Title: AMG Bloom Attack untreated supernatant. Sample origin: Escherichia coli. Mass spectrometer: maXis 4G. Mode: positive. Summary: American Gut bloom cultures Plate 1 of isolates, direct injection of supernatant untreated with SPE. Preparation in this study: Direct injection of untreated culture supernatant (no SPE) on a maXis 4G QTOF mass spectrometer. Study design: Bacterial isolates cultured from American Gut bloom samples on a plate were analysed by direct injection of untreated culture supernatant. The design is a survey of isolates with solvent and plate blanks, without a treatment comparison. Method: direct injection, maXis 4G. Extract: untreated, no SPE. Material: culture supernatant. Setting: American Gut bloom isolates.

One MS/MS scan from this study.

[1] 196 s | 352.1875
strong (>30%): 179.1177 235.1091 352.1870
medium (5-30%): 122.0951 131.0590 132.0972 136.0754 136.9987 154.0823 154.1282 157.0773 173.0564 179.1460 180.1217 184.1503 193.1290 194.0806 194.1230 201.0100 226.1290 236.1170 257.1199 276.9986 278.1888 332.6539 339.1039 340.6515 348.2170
Fragment formulas: 235.1091 C12H15N2O3+, 179.1177 C10H15N2O+. Tentative composition C17H26N3O5+.
